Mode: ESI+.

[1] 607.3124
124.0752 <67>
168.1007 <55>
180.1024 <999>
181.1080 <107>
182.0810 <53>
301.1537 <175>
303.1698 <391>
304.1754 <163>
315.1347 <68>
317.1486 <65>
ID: Tentative composition C33H43N4O7+. Likely class: Tetrapyrroles and derivatives. (p = 0.77). Retention 349 s.
Peak formulas, by exact mass: 124.0752 C7H10NO+; 180.1024 C10H14NO2+; 182.0810 C9H12NO3+; 301.1537 C17H21N2O3+; 303.1698 C17H23N2O3+; 315.1347 C17H19N2O4+; 317.1486 C17H21N2O4+

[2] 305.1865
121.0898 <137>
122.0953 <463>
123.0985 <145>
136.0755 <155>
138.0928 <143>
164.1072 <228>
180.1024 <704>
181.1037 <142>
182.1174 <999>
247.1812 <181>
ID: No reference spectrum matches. Formula candidates: C17H25N2O3+ 0.50. If right, neutral C17H24N2O3, [M+H]+. Under C17H25N2O3+: assigned ions: 247.1812 C15H23N2O+, 182.1174 C10H16NO2+, 180.1024 C10H14NO2+, 164.1072 C10H14NO+, 136.0755 C8H10NO+, 122.0953 C8H12N+. Retention 349 s.

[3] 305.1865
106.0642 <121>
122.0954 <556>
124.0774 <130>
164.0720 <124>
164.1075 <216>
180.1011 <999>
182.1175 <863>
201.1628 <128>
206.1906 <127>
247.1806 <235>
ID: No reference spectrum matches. Formula candidates: C17H25N2O3+ 0.56. If right, neutral C17H24N2O3, [M+H]+. Under C17H25N2O3+: fragments: 247.1806 C15H23N2O+, 206.1906 C14H24N+, 201.1628 C15H21+, 182.1175 C10H16NO2+, 180.1011 C10H14NO2+, 164.1075 C10H14NO+, 122.0954 C8H12N+, 106.0642 C7H8N+. Retention 350 s.

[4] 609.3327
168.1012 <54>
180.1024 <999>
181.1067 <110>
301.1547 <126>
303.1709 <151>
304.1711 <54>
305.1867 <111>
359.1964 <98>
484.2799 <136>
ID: Ion C33H45N4O7+, likely [M+H]+ of C33H44N4O7; structure open. Likely class: Tetrapyrroles and derivatives. (p = 0.79). Retention 353 s.
Peak formulas, by exact mass: 168.1012 C9H14NO2+; 180.1024 C10H14NO2+; 301.1547 C17H21N2O3+; 303.1709 C17H23N2O3+; 304.1711 C21H22NO+; 305.1867 C17H25N2O3+; 359.1964 C20H27N2O4+; 484.2799 C27H38N3O5+
Ranked candidates for C33H44N4O7 [M+H]+: 30% CCC1=C(C)C(Cc2[nH]c(Cc3[nH]c(CC4NC(=O)C(C)=C4CCO)c(C)c3CCC(=O)O)c(CCC(=O)O)c2C)NC1=O; 4% CC=C1C(=O)NC(Cc2[nH]c(Cc3[nH]c(=CC4NC(=O)C(C)C4CC)c(=CO)c3CCC(=O)O)c(CCC(=O)O)c2C)C1C; 4% CCC1C(=O)NC(Cc2[nH]c(Cc3[nH]c(C=C4NC(=O)C(C)C4CC)c(C)c3CCC(=O)O)c(CCC(=O)O)c2C)C1=CO; 62% not listed

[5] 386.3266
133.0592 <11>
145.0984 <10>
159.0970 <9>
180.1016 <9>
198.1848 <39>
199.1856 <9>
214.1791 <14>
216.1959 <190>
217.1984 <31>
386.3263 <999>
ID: Tentative composition C22H44NO4+. A better scan would help confirm this. (p = 0.76). Retention 355 s.
Peak formulas, by exact mass: 180.1016 C10H14NO2+; 198.1848 C12H24NO+; 214.1791 C12H24NO2+; 216.1959 C12H26NO2+; 386.3263 precursor

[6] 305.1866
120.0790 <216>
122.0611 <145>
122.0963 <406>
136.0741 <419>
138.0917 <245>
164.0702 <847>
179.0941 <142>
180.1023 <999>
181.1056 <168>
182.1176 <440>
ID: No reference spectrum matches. Formula candidates: C17H25N2O3+ 0.47. Small ions: 122.0963 C8H12N+, 122.0611 C7H8NO+. Retention 357 s.

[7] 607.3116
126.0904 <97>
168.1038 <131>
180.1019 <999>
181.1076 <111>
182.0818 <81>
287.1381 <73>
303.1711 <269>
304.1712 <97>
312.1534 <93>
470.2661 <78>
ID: Ion C33H43N4O7+, likely [M+H]+ of C33H42N4O7; structure open. Likely class: Tetrapyrroles and derivatives. A better scan would help confirm this. (p = 0.83). Retention 359 s.
Peak formulas, by exact mass: 126.0904 C7H12NO+; 180.1019 C10H14NO2+; 182.0818 C9H12NO3+; 287.1381 C16H19N2O3+; 303.1711 C17H23N2O3+; 304.1712 C21H22NO+; 312.1534 C14H22N3O5+

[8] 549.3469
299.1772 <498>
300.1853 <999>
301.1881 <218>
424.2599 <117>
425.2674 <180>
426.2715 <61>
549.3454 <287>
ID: Tentative composition C32H45N4O4+. A better scan would help confirm this. (p = 0.50). Retention 363 s.
Peak formulas, by exact mass: 299.1772 C18H23N2O2+; 424.2599 C25H34N3O3+; 425.2674 C27H37O4+; 549.3454 precursor

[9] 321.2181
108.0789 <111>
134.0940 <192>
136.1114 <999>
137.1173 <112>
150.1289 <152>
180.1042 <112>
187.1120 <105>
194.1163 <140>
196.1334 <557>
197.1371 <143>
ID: Tentative composition C18H29N2O3+. A better scan would help confirm this. (p = 0.79). Retention 367 s.
Peak formulas, by exact mass: 136.1114 C9H14N+; 187.1120 C13H15O+; 194.1163 C11H16NO2+; 196.1334 C11H18NO2+

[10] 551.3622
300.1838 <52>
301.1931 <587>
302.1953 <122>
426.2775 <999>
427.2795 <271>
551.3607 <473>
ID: Tentative composition C32H47N4O4+. (p = 0.50). Retention 369 s.

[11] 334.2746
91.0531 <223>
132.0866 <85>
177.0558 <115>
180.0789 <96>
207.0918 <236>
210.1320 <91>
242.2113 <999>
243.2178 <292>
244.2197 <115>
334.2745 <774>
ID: Ion C21H36NO2+, likely [M+H]+ of C21H35NO2; structure open. (p = 0.80). Retention 374 s.
Peak formulas, by exact mass: 91.0531 C7H7+; 242.2113 C14H28NO2+ (loss of C7H8); 334.2745 precursor

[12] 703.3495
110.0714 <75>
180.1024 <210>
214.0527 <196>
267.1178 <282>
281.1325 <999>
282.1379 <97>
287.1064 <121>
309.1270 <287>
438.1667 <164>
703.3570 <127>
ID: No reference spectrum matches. Formula: undetermined. Retention 376 s.

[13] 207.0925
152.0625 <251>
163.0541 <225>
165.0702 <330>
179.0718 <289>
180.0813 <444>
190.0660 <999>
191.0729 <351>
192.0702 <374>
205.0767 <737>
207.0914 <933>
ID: Ion C14H11N2+, likely [M+H]+ of C14H10N2; structure open. (p = 0.90). Retention 379 s.
Peak formulas, by exact mass: 152.0625 C12H8+•; 163.0541 C13H7+ (loss of CH4N2); 165.0702 C13H9+ (loss of CH2N2); 179.0718 C13H9N+•; 180.0813 C13H10N+ (loss of HCN); 190.0660 C14H8N+ (loss of NH3); 191.0729 C14H9N+•; 207.0914 precursor
Ranked candidates for C14H10N2 [M+H]+: 4% Phenanthrene-9,10-diimine, N=C1C(=N)c2ccccc2-c2ccccc21; 4% C1=c2cccc3c2=C(NN1)c1ccccc1-3; 3% phenanthrene-1,2-diimine, N=C1C=Cc2c(ccc3ccccc23)C1=N; 89% not listed

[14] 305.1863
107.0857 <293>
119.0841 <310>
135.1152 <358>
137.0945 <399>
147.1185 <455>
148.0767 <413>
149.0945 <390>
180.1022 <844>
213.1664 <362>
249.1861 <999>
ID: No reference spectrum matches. Formula: undetermined. Small ions: 107.0857 C8H11+. Retention 384 s.

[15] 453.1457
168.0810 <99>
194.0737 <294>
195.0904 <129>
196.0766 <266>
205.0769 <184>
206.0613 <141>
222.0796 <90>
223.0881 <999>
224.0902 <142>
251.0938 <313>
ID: Tentatively CCCCc1nc(Cl)c(C(=O)O)n1Cc1ccc(-c2ccc(O)cc2-c2nn[nH]n2)cc1 or a related isomer (C22H21ClN6O3, [M+H]+). Likely class: Benzene and substituted derivatives. (p = 0.52). Retention 388 s.
Peak formulas, by exact mass: 168.0810 C12H10N+; 194.0737 C11H13ClN+; 196.0766 C13H10NO+; 206.0613 C14H8NO+; 222.0796 C11H13ClN3+
Ranked candidates for C22H21ClN6O3 [M+H]+: 9% CCCCc1nc(Cl)c(C(=O)O)n1Cc1ccc(-c2ccccc2-c2nn[nH]n2)c(O)c1 (in silico); 8% CCCCc1nc(Cl)c(C(=O)O)n1Cc1ccc(-c2ccc(O)cc2-c2nn[nH]n2)cc1; 4% CCCCc1nc(Cl)c(C(=O)O)n1Cc1ccc(-c2cc(O)ccc2-c2nn[nH]n2)cc1 (in silico); 79% not listed

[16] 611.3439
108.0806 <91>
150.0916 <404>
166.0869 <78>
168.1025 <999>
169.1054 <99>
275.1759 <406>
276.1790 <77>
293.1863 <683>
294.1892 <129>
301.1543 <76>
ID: Tentative composition C33H47N4O7+. Likely class: Tetrapyrroles and derivatives. (p = 0.85). Retention 389 s.
Peak formulas, by exact mass: 108.0806 C7H10N+; 150.0916 C9H12NO+; 166.0869 C9H12NO2+; 168.1025 C9H14NO2+; 275.1759 C16H23N2O2+; 293.1863 C16H25N2O3+; 301.1543 C17H21N2O3+

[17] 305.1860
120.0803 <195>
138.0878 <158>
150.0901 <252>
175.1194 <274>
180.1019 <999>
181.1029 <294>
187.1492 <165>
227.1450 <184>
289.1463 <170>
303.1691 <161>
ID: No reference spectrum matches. Formula candidates: C17H25N2O3+ 0.22. Small ions: 120.0803 C8H10N+. Retention 393 s.

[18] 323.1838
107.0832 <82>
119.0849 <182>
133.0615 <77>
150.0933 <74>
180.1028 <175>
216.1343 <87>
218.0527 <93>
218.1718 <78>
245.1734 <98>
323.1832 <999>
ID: Tentative composition C16H28NaO5+. Another ion of the same compound would help confirm this. Retention 394 s.

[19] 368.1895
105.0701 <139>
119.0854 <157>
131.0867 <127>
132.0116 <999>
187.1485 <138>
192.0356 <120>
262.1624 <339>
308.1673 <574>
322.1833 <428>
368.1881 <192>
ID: Ion C19H30NO4S+, likely [M+H]+ of C19H29NO4S; structure open. (p = 0.88). Retention 394 s.
Peak formulas, by exact mass: 105.0701 C8H9+; 119.0854 C9H11+; 131.0867 C10H11+; 132.0116 C4H6NO2S+; 187.1485 C14H19+; 262.1624 C16H24NS+; 308.1673 C17H26NO2S+ (loss of C2H4O2); 322.1833 C18H28NO2S+ (loss of CH2O2); 368.1881 precursor

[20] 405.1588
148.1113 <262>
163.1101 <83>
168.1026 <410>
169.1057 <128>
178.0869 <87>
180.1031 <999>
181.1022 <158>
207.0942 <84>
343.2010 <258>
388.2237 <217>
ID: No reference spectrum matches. Formula candidates: C19H25N4O4S+ 0.10. Retention 395 s.

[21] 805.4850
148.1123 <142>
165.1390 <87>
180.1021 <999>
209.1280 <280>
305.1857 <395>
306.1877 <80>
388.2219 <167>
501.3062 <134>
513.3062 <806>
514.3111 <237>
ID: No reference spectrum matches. Formula: undetermined. Small ions: 165.1390 C10H17N2+, 148.1123 C10H14N+. Retention 398 s.

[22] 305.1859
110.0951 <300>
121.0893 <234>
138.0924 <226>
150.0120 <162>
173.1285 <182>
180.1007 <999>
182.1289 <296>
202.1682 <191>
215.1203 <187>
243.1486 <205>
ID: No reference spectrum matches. Formula: undetermined. Small ions: 138.0924 C8H12NO+. Retention 398 s.

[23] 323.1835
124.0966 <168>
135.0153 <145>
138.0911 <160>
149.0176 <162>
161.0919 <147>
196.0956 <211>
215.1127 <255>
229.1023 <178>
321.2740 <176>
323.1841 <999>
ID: Ion formula C16H28NaO5+; adduct and structure open. Another ion of the same compound would help confirm this. Some main peaks are unassigned, so the spectrum may be mixed. Retention 399 s.

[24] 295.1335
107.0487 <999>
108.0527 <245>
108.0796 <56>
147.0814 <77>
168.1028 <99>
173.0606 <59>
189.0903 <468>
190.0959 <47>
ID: Tentative composition C19H19O3+. A better scan would help confirm this. (p = 0.90). Retention 399 s.
Peak formulas, by exact mass: 107.0487 C7H7O+; 147.0814 C10H11O+; 173.0606 C11H9O2+; 189.0903 C12H13O2+
Ranked candidates for C19H18O3 [M+H]+: 16% 1,7-bis(4-hydroxyphenyl)hepta-4E-6E-dien-3-one, O=C(C=CC=Cc1ccc(O)cc1)CCc1ccc(O)cc1; 84% not listed

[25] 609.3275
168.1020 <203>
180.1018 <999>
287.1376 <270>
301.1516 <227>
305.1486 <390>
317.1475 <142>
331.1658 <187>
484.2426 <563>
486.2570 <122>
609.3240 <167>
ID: Ion C33H45N4O7+, likely [M+H]+ of C33H44N4O7; structure open. A better scan would help confirm this. (p = 0.83). Retention 399 s.
Peak formulas, by exact mass: 168.1020 C9H14NO2+; 180.1018 C10H14NO2+; 287.1376 C16H19N2O3+; 301.1516 C12H21N4O5+; 305.1486 C16H21N2O4+; 331.1658 C18H23N2O4+; 484.2426 C26H34N3O6+; 486.2570 C26H36N3O6+; 609.3240 precursor
Ranked candidates for C33H44N4O7 [M+H]+: 11% CCC1=C(C)C(Cc2[nH]c(Cc3[nH]c(CC4NC(=O)C(C)=C4CCO)c(C)c3CCC(=O)O)c(CCC(=O)O)c2C)NC1=O; 89% not listed

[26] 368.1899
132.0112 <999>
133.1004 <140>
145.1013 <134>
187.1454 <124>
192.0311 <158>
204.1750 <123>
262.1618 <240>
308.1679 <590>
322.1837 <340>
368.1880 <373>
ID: Ion C19H30NO4S+, likely [M+H]+ of C19H29NO4S; structure open. (p = 0.89). Retention 402 s.
Peak formulas, by exact mass: 132.0112 C4H6NO2S+; 133.1004 C10H13+; 145.1013 C11H13+; 204.1750 C14H22N+; 262.1618 C16H24NS+; 308.1679 C17H26NO2S+ (loss of C2H4O2); 322.1837 C18H28NO2S+ (loss of CH2O2); 368.1880 precursor

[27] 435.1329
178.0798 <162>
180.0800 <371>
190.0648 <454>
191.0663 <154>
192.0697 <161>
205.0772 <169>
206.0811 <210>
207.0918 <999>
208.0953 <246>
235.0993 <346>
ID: Tentative composition C22H20ClN6O2+. (p = 0.53). Retention 407 s.
Peak formulas, by exact mass: 180.0800 C13H10N+; 190.0648 C14H8N+; 192.0697 C12H13Cl+•; 207.0918 C14H11N2+

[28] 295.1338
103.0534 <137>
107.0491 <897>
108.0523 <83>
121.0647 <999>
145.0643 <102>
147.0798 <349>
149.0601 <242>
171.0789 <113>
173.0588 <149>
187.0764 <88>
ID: Ion C19H19O3+, likely [M+H]+ of C19H18O3; structure open. (p = 0.73). Retention 408 s.
Peak formulas, by exact mass: 103.0534 C8H7+; 107.0491 C7H7O+; 121.0647 C8H9O+; 145.0643 C10H9O+; 147.0798 C10H11O+; 149.0601 C9H9O2+; 173.0588 C11H9O2+; 187.0764 C12H11O2+

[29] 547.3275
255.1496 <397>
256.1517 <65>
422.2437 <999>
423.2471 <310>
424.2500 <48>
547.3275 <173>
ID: Ion C32H43N4O4+, likely [M+H]+ of C32H42N4O4; structure open. Likely class: Tetrapyrroles and derivatives. (p = 0.80). Retention 413 s.
Peak formulas, by exact mass: 255.1496 C16H19N2O+; 422.2437 C25H32N3O3+; 547.3275 precursor

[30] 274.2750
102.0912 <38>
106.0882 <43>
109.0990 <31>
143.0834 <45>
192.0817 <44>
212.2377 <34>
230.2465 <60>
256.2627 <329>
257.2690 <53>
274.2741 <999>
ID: Ion C16H36NO2+, likely [M+H]+ of C16H35NO2; structure open. (p = 0.85). Retention 423 s.
Peak formulas, by exact mass: 102.0912 C5H12NO+; 212.2377 C14H30N+ (loss of C2H6O2); 230.2465 C14H32NO+ (loss of C2H4O); 256.2627 C16H34NO+ (loss of H2O); 274.2741 precursor

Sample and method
Species: Homo sapiens
Mass spectrometer: maXis
Study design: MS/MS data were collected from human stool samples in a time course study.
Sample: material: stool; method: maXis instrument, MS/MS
Study: Human Stool Study from Human Stool
Tags: Human, Time Course, Stool
